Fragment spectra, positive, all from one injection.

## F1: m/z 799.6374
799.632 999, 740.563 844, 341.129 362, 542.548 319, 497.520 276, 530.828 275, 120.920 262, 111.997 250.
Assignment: Ion formula probably C46H89NO7P+. The selected precursor is its M+1 isotope peak.

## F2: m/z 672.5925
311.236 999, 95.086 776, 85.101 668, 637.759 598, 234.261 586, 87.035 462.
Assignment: Ion formula probably C43H78NO4+.
Peak formulas, by exact mass: 85.101: C6H13+ | 95.086: C7H11+ | 311.236: C22H31O+

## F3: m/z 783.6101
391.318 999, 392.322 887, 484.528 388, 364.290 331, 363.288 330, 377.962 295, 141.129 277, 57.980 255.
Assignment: Ion formula probably C45H85NO7P+. The selected precursor is its M+1 isotope peak.

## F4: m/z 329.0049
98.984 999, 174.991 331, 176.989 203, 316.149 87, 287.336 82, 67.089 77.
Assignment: Formula candidates: C6H11N4O8P2+ (70% of fragment height). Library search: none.

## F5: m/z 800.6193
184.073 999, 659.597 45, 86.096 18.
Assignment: C45H87NO8P+; most likely C45H86NO8P as [M+H]+. No structure assigned. Class: Glycerophospholipids.
Peak formulas, by exact mass: 184.073: C5H15NO4P+ | 659.597: C43H79O4+ (loss of C2H8NO4P)

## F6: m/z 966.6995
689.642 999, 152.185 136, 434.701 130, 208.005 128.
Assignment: Probably PI 42:1, C51H97O13P, as [M+NH4]+.
Peak formulas, by exact mass: 689.642: C45H85O4+

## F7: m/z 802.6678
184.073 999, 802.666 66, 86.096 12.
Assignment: Probably PC O-38:1, C46H92NO7P, as [M+H]+.
Peak formulas, by exact mass: 184.073: C5H15NO4P+ | 802.666: C46H93NO7P+ precursor

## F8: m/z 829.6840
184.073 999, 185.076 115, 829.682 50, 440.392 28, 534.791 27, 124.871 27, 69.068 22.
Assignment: Probably PC O-40:2, C48H94NO7P, as [M+H]+. The selected precursor is its M+1 isotope peak.

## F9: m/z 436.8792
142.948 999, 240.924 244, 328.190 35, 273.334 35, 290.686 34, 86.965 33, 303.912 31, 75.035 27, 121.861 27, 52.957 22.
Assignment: Likely inorganic or metal-containing ion.

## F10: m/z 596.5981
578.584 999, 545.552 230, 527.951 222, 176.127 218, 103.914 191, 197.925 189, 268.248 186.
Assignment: Ion formula probably C38H78NO3+.
Peak formulas, by exact mass: 176.127: C8H18NO3+ | 578.584: C38H76NO2+ (loss of H2O)

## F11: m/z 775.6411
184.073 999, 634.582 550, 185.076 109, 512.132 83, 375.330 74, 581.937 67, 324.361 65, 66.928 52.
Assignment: Probably PC O-36:1, C44H88NO7P, as [M+H]+. The selected precursor is its M+1 isotope peak.

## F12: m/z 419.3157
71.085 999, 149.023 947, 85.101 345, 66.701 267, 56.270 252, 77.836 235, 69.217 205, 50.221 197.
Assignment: [M+H]+ of C26H42O4; probably Diisononyl phthalate, CC(C)CCCCCCOC(=O)c1ccccc1C(=O)OCCCCCCC(C)C or a near isomer.
Peak formulas, by exact mass: 71.085: C5H11+ | 85.101: C6H13+ | 149.023: C8H5O3+
Structure candidates for C26H42O4 [M+H]+, most likely first: Diisononyl phthalate, CC(C)CCCCCCOC(=O)c1ccccc1C(=O)OCCCCCCC(C)C: 0.42 | Bis(3,5,5-trimethylhexyl) phthalate, CC(CCOC(=O)c1ccccc1C(=O)OCCC(C)CC(C)(C)C)CC(C)(C)C: 0.09 | bis(2,4-dimethylheptyl) benzene-1,2-dicarboxylate, CCCC(C)CC(C)COC(=O)c1ccccc1C(=O)OCC(C)CC(C)CCC: 0.05 | Dinonyl phthalate, CCCCCCCCCOC(=O)c1ccccc1C(=O)OCCCCCCCCC: 0.04 | none of these: 0.40

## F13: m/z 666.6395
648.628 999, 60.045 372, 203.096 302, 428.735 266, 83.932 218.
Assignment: Probably Cer 42:1;O3, C42H83NO4, as [M+H]+.
Peak formulas, by exact mass: 60.045: C2H6NO+ | 648.628: C42H82NO3+ (loss of H2O)

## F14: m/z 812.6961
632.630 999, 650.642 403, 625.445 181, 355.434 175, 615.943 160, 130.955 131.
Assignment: C48H94NO8+; most likely C48H93NO8 as [M+H]+. No structure assigned.
Peak formulas, by exact mass: 632.630: C42H82NO2+ (loss of C6H12O6) | 650.642: C42H84NO3+ (loss of C6H10O5)

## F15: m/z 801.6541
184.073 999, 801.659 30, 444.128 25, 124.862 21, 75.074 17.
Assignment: Probably PC O-38:2, C46H90NO7P, as [M+H]+. The selected precursor is its M+1 isotope peak.

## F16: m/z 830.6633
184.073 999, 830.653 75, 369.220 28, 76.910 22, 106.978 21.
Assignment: C47H93NO8P+; most likely C47H92NO8P as [M+H]+. No structure assigned.
Peak formulas, by exact mass: 184.073: C5H15NO4P+ | 830.653: C47H93NO8P+ precursor

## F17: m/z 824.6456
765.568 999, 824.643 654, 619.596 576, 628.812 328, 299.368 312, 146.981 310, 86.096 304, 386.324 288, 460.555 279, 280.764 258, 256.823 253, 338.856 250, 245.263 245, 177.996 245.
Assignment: Losses from the precursor: C3H9N to 765.568. No confident formula. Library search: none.

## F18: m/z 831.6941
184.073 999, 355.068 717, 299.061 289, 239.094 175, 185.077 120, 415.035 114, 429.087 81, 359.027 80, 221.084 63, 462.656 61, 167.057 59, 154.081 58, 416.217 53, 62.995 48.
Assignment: Likely siloxane background ion.

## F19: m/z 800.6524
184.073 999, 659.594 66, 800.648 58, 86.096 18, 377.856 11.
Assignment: Probably PC O-38:2, C46H90NO7P, as [M+H]+.
Peak formulas, by exact mass: 184.073: C5H15NO4P+ | 659.594: C43H79O4+ (loss of C3H12NO3P) | 800.648: C46H91NO7P+ precursor

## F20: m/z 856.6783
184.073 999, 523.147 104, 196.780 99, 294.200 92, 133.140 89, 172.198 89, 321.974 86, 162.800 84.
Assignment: Ion formula probably C49H95NO8P+.
Peak formulas, by exact mass: 184.073: C5H15NO4P+

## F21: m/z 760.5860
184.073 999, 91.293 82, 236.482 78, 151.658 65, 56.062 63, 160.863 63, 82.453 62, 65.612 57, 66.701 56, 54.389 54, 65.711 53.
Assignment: C42H83NO8P+; most likely C42H82NO8P as [M+H]+. No structure assigned.
Peak formulas, by exact mass: 184.073: C5H15NO4P+

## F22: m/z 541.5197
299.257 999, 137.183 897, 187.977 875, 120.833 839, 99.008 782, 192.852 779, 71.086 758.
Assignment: Ion formula probably C34H69O4+. Much of the strong signal is not assigned to this ion.

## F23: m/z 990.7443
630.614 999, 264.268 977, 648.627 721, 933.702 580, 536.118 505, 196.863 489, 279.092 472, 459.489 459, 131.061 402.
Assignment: Tentatively CCCCCCCCCCCCCCCCCCCCCCC(O)C(=O)NC(COC1OC(CO)C(O)C(O)C1OC1OC(CO)C(O)C(O)C1O)C(O)C(O)CCCCCCCCCCCCCC or a related isomer (C54H105NO15, [M+H-H2O]+).

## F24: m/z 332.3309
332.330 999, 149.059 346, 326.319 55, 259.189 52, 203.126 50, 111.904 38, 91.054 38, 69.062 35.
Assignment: Ion formula probably C23H42N+.

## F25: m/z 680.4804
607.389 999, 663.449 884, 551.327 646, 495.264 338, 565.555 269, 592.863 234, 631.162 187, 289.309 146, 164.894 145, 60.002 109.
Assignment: Ion formula probably C42H67NO4P+. Class: Organic phosphoric acids and derivatives.
Peak formulas, by exact mass: 495.264: C30H40O4P+ (loss of C12H27N) | 551.327: C34H48O4P+ (loss of C8H19N) | 607.389: C38H56O4P+ (loss of C4H11N)
Structure candidates for C42H63O4P [M+NH4]+, most likely first: Tris(2,4-di-tert-butylphenyl)phosphate, CC(C)(C)c1ccc(OP(=O)(Oc2ccc(C(C)(C)C)cc2C(C)(C)C)Oc2ccc(C(C)(C)C)cc2C(C)(C)C)c(C(C)(C)C)c1: 0.30 | none of these: 0.70

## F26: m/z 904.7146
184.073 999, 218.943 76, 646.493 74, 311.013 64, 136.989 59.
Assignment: Probably PC O-46:6, C54H98NO7P, as [M+H]+.
Peak formulas, by exact mass: 184.073: C5H15NO4P+ | 646.493: C39H69NO4P+

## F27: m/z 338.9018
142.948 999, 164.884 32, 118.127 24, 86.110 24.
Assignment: Likely inorganic or metal-containing ion.

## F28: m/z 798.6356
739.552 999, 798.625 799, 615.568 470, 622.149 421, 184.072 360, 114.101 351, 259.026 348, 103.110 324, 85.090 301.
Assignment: Composition C44H90NNaO7P+; not identified further. This ion alone may not settle the call.

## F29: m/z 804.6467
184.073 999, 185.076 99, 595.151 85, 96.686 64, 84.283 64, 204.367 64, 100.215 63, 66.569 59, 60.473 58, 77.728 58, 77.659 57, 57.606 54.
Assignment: Probably PC 37:0, C45H90NO8P, as [M+H]+.
Peak formulas, by exact mass: 184.073: C5H15NO4P+

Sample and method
Source: Homo sapiens
Acquired on: Thermo Q Exactive Orbitrap
Strain: CWR22res
Genotype: THEM6 overexpression
Material: prostate cancer cells
Extract: butanol-methanol 1:1
Sample metadata: condition: CWR22res_T6_OE; chromatography: Reversed phase; Acquity CSH C18 (100 x 2.1mm, 1.7um)
Title: THEM6-mediated lipid remodelling sustains stress resistance in cancer (Part 3)
